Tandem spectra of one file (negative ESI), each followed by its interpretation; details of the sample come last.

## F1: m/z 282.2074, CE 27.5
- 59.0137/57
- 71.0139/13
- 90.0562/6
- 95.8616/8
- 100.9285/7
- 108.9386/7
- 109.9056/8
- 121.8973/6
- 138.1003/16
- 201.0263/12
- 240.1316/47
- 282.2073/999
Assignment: Tentative composition C16H28NO3-.

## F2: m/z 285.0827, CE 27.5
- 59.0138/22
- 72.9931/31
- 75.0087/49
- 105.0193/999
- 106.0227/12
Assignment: Tentatively O=C(OC(O)C(O)C(O)C(O)C(O)CO)C(O)CO (C9H18O10, [M-H]-). Estimated probability 0.69.
Candidates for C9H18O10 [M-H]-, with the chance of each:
O=C(OC(O)C(O)C(O)C(O)C(O)CO)C(O)CO: 0.69
3-(1,2,3,4,5,6-hexahydroxyhexoxy)-2-hydroxypropanoic acid, O=C(O)C(O)COC(O)C(O)C(O)C(O)C(O)CO: 0.05
not listed: 0.26

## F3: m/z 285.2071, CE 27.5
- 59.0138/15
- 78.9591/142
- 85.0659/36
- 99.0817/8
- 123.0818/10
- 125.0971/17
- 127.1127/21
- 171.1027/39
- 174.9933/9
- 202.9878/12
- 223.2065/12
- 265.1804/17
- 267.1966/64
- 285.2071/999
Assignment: Composition C16H29O4-; not identified further. Class: Fatty Acyls. Estimated probability 1.00.

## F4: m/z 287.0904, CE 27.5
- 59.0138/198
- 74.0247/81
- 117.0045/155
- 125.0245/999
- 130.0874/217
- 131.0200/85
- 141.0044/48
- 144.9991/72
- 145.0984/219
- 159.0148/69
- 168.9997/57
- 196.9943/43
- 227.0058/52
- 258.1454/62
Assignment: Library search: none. Formula candidates: C9H20O8P- 0.54. Small ions: 125.0245 C6H5O3-, 59.0138 C2H3O2-.

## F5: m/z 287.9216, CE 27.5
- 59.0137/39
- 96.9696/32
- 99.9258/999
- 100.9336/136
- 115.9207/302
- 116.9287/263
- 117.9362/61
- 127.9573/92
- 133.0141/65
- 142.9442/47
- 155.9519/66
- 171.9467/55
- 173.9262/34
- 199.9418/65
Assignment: Likely inorganic or metal-containing ion. Estimated probability 0.80.

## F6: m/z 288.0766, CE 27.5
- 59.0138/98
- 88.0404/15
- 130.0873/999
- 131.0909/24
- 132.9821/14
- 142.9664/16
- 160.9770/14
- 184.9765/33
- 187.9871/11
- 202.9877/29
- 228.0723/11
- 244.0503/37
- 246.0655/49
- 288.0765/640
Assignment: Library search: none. Formula: undetermined. Small ions: 130.0873 C6H12NO2-, 59.0138 C2H3O2-.

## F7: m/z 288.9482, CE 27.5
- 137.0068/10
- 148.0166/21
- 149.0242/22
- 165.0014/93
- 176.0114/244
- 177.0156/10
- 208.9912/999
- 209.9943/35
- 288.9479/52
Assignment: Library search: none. Formula candidates: C9H5O7S2- 0.22. Precursor loses SO3 to 208.9912.

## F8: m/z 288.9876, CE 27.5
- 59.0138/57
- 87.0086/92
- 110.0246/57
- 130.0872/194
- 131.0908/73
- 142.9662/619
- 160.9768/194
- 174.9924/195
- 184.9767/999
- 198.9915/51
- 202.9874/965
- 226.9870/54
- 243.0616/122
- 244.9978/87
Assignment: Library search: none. Formula: undetermined. Precursor loses C3H2O3 to 202.9874. Small ions: 110.0246 C5H4NO2-, 87.0086 C3H3O3-, 59.0138 C2H3O2-.

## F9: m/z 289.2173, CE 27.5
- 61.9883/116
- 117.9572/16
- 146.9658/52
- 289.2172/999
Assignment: Tentative composition C19H29O2-.

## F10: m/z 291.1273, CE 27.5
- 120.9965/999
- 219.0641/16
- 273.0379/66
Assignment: Tentative composition C13H23O5S-. Estimated probability 0.89.

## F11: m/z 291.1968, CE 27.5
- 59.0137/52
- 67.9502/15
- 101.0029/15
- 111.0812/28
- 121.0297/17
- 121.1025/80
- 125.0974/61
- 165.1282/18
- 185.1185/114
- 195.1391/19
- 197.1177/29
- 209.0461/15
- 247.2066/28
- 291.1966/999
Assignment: Likely the lipid FA 18:4;O (C18H28O3, [M-H]-). Estimated probability 0.74.

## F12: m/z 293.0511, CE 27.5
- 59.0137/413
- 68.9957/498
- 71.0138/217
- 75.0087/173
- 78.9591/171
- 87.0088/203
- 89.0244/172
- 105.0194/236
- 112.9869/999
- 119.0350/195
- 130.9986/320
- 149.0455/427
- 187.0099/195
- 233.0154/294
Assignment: Tentative composition C10H13O10-. Estimated probability 0.70.

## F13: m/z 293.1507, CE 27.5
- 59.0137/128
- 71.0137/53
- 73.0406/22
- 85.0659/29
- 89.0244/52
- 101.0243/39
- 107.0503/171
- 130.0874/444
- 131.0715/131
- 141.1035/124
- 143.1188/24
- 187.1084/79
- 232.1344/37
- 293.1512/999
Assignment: [M-H]- of C15H22N2O4; a weak lead is H-Tyr-Leu-OH, CC(C)CC(NC(=O)C(N)Cc1ccc(O)cc1)C(=O)O or something close to it. Class: Carboxylic acids and derivatives. Estimated probability 0.52.
Candidates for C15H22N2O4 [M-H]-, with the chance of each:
H-Tyr-Leu-OH, CC(C)CC(NC(=O)C(N)Cc1ccc(O)cc1)C(=O)O: 0.52
H-Tyr-Ile-OH, CCC(C)C(NC(=O)C(N)Cc1ccc(O)cc1)C(=O)O: 0.34
not listed: 0.14

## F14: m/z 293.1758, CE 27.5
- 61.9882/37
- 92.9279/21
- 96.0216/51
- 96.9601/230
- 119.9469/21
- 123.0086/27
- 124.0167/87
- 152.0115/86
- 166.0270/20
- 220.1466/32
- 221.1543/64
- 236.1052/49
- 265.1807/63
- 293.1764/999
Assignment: Composition C17H25O4-; not identified further. Class: Organooxygen compounds. Estimated probability 1.00.

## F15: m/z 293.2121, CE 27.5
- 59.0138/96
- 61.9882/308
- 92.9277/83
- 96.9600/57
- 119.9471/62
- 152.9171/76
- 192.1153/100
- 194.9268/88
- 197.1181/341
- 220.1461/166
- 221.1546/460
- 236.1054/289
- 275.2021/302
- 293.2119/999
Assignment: Tentative composition C18H29O3-. This spectrum alone may not be enough to confirm it. Estimated probability 0.58.

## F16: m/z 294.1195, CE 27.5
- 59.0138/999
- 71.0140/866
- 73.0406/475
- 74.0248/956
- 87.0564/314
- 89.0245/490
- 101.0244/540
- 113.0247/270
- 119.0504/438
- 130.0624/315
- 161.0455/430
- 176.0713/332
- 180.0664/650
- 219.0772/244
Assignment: Tentative composition C11H20NO8-. Estimated probability 0.65.
Candidates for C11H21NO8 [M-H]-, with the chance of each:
NC1CC(O)OCC1OC1OC(CO)C(O)C(O)C1O: 0.10
OCC1NCC(OC2OC(CO)C(O)C(O)C2O)C1O: 0.07
CC(=O)NCC(O)COC1OC(CO)C(O)C(O)C1O: 0.04
not listed: 0.79

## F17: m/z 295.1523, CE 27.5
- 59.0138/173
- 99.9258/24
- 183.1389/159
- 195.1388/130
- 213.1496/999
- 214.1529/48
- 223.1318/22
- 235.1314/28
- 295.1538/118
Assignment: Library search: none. Formula candidates: C14H22F3O3- 0.24. Small ions: 59.0138 C2H3O2-.

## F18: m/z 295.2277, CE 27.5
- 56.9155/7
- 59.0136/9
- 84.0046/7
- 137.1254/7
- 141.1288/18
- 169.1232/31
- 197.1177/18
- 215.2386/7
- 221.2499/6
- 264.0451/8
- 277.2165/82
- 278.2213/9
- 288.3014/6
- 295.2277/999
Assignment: Composition C18H31O3-; not identified further.

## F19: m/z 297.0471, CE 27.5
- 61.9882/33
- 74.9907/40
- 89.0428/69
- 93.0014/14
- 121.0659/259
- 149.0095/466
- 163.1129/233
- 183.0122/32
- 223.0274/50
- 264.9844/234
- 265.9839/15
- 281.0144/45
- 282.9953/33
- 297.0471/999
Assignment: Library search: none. Formula: undetermined.

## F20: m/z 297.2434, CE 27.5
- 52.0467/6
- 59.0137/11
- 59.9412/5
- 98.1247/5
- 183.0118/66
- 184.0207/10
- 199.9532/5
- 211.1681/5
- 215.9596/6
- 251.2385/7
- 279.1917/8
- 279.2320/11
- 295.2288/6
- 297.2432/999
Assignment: Composition C18H33O3-; not identified further.

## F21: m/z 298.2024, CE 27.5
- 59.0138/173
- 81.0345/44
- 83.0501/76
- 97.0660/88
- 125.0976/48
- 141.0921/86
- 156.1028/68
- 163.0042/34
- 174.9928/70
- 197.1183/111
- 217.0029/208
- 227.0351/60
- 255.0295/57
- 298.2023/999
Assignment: Tentative composition C16H28NO4-. Estimated probability 0.78.

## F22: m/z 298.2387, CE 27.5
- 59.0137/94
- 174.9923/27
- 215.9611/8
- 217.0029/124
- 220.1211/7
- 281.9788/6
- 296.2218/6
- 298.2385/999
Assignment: Tentative composition C17H32NO3-.

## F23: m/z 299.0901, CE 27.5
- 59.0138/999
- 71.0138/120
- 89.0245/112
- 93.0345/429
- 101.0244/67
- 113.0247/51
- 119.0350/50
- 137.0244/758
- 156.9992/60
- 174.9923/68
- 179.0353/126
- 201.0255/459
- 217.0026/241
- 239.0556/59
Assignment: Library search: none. Formula: undetermined. Small ions: 101.0244 C4H5O3-, 93.0345 C6H5O-, 89.0245 C3H5O3-, 71.0138 C3H3O2-, 59.0138 C2H3O2-. Often a marker: 93.0345 (phenolate); isomers are possible.

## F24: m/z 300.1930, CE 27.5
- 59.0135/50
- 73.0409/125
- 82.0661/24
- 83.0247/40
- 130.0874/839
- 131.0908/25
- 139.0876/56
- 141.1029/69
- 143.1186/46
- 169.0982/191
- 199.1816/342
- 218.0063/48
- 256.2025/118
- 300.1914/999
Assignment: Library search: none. Formula candidates: C14H26N3O4- 0.85. The first would be C14H27N3O4 as [M-H]-. Precursor loses CO2 to 256.2025. Small ions: 169.0982 C8H13N2O2-, 139.0876 C7H11N2O-, 130.0874 C6H12NO2-, 73.0409 C2H5N2O-, 59.0135 C2H3O2-.

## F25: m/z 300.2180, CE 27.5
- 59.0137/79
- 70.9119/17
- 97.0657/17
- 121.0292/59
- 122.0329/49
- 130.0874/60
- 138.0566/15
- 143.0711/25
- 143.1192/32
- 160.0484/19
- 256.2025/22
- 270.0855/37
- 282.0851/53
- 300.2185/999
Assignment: Tentative composition C16H30NO4-.

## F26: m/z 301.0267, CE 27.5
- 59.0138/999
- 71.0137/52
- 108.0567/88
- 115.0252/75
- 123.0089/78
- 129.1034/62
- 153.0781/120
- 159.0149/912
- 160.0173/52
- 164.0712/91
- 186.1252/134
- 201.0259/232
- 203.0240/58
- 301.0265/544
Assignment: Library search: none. Formula candidates: C7H14N2O7PS- 0.22. Small ions: 108.0567 C5H6N3-, 71.0137 C3H3O2-, 59.0138 C2H3O2-.

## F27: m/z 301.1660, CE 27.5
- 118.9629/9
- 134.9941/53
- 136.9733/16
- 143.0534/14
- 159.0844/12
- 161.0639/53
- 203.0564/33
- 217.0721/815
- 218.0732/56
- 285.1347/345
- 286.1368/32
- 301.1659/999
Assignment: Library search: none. Formula candidates: C15H25O6- 0.83. The first would be C15H26O6 as [M-H]-.

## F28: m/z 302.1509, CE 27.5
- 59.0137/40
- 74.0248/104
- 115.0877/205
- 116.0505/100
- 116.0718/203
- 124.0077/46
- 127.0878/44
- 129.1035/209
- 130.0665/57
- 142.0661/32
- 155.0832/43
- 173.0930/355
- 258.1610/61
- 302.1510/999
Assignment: [M-H]- of C16H21N3O3; a weak lead is tryptophylvaline, CC(C)C(NC(=O)C(N)Cc1c[nH]c2ccccc12)C(=O)O or something close to it. Class: Carboxylic acids and derivatives. Estimated probability 0.67.
Candidates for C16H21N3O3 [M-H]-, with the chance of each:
tryptophylvaline, CC(C)C(NC(=O)C(N)Cc1c[nH]c2ccccc12)C(=O)O: 0.67
not listed: 0.33

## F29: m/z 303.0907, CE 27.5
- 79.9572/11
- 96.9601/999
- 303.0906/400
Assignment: C13H19O6S-; most likely C13H20O6S as [M-H]-. No structure assigned. Estimated probability 0.81.

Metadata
Study organism: Pinellia ternata
MS platform: Q Exactive
Dataset: Reference metabolome of Pinellia ternata, several tissues, redundant spectra removed
